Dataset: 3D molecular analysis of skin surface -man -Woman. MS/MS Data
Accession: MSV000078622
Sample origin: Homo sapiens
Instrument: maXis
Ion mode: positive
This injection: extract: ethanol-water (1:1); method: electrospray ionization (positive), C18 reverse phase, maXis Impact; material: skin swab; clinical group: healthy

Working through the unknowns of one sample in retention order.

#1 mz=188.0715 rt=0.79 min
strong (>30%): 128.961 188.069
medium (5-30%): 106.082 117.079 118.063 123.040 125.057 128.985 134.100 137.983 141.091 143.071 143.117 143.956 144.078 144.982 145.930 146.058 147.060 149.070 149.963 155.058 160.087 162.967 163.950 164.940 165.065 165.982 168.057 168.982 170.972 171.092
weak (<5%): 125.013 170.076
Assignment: Best ion formula, uncertain: C11H10NO2+. A better scan would help confirm this. Some main peaks are unassigned, so the spectrum may be mixed.

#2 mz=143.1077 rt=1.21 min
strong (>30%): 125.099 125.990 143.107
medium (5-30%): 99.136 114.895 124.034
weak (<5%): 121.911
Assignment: Best ion formula, uncertain: C8H15O2+. A better scan would help confirm this.

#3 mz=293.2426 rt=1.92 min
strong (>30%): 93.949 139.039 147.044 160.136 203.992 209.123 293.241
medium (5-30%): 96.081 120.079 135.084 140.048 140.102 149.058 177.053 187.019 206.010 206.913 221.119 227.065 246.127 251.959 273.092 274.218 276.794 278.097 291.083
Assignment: Best ion formula, uncertain: C14H33N2O4+. Some main peaks are unassigned, so the spectrum may be mixed.

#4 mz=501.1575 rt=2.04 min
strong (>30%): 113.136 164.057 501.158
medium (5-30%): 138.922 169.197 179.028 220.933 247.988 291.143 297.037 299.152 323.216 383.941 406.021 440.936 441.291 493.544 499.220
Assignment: Best ion formula, uncertain: C20H30NaO13+. Another ion of the same compound would help confirm this. Some main peaks are unassigned, so the spectrum may be mixed.

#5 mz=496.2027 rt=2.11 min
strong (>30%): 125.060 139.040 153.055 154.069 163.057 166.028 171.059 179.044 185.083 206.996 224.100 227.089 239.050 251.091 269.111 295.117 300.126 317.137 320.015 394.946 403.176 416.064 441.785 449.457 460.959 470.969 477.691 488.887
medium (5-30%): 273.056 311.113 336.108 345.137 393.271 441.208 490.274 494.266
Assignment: Best ion formula, uncertain: C20H34NO13+. A better scan would help confirm this. Some main peaks are unassigned, so the spectrum may be mixed.

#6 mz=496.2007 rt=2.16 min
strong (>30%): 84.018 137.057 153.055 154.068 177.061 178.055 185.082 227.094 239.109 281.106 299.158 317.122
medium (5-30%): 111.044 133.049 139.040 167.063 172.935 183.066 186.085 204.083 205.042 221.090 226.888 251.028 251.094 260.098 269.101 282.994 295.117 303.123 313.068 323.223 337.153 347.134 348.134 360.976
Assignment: Best ion formula, uncertain: C20H34NO13+. A better scan would help confirm this. Estimated probability 0.72.
Peak assignments: 111.044 C6H7O2+; 133.049 C5H9O4+; 139.040 C7H7O3+; 153.055 C8H9O3+; 183.066 C9H11O4+; 185.082 C9H13O4+; 239.109 C16H15O2+; 260.098 C7H18NO9+; 269.101 C13H17O6+; 282.994 C7H7O12+; 303.123 C17H19O5+; 317.122 C14H21O8+; 347.134 C15H23O9+

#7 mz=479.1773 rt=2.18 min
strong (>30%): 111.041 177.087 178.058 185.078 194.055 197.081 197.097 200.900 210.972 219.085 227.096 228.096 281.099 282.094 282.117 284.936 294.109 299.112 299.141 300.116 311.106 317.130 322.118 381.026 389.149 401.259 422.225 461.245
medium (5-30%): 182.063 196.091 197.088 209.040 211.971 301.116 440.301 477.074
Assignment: Best ion formula, uncertain: C20H31O13+. Another ion of the same compound would help confirm this. Some main peaks are unassigned, so the spectrum may be mixed.

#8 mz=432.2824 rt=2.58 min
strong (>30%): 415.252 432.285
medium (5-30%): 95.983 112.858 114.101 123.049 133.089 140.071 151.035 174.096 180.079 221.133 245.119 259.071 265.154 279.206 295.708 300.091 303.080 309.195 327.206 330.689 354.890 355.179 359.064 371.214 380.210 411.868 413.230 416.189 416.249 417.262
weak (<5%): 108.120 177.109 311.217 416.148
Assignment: Best ion formula, uncertain: C18H42NO10+. A better scan would help confirm this. Estimated probability 0.86.
Peak assignments: 221.133 C17H17+; 415.252 C18H39O10+ (loss of NH3); 416.249 C17H38NO10+ (loss of CH4); 432.285 C18H42NO10+ precursor

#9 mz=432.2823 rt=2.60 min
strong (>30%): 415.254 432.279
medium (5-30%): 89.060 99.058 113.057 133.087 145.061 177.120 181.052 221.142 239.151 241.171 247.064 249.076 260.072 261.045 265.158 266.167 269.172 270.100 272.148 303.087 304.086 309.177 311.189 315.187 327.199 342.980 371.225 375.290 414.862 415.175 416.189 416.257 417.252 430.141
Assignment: Best ion formula, uncertain: C18H42NO10+. A better scan would help confirm this.

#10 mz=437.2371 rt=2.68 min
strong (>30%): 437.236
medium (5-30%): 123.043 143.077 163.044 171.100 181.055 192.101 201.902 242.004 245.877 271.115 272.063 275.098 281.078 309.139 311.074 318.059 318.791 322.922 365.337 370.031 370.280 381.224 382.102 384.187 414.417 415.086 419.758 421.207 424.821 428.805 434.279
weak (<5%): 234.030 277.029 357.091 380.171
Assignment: Best ion formula, uncertain: C18H38NaO10+. Another ion of the same compound would help confirm this.

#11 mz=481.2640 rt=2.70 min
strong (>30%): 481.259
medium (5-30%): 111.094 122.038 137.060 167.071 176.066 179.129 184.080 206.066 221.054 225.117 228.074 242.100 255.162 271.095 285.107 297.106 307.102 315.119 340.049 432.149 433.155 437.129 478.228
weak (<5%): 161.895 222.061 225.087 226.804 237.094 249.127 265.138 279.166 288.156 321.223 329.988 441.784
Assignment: Best ion formula, uncertain: C20H42NaO11+. Another ion of the same compound would help confirm this.

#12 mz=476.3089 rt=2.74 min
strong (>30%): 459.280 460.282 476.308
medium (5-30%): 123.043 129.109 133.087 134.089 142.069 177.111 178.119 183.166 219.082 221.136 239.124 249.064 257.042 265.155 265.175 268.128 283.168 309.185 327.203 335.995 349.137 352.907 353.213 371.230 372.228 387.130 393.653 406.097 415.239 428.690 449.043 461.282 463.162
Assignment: Best ion formula, uncertain: C20H46NO11+. Another ion of the same compound would help confirm this. Estimated probability 0.54.
Peak assignments: 123.043 C7H7O2+; 133.087 C6H13O3+; 177.111 C8H17O4+; 327.203 C14H31O8+; 371.230 C16H35O9+; 459.280 C20H43O11+ (loss of NH3); 476.308 C20H46NO11+ precursor

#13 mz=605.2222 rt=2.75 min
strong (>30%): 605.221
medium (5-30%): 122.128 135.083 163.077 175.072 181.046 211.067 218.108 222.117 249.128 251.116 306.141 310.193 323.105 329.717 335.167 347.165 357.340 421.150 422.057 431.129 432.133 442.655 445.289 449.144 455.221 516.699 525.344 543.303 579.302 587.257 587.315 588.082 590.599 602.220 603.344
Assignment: Best ion formula, uncertain: C28H38NaO13+. A better scan would help confirm this.

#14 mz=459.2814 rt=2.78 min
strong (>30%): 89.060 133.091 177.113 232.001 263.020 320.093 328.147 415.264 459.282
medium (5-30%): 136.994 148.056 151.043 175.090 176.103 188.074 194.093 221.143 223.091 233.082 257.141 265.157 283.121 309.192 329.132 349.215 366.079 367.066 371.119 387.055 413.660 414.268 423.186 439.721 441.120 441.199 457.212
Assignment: Best ion formula, uncertain: C20H43O11+. A better scan would help confirm this. Some main peaks are unassigned, so the spectrum may be mixed.

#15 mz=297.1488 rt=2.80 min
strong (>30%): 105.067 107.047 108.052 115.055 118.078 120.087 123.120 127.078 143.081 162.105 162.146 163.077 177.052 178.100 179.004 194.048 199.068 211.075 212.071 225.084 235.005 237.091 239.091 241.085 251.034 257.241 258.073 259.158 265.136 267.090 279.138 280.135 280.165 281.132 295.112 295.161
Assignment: Best ion formula, uncertain: C19H21O3+. Some main peaks are unassigned, so the spectrum may be mixed.

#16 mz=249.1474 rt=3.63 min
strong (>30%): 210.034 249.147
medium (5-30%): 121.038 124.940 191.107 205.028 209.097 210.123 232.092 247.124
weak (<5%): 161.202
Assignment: Best ion formula, uncertain: C13H22NaO3+. Another ion of the same compound would help confirm this.
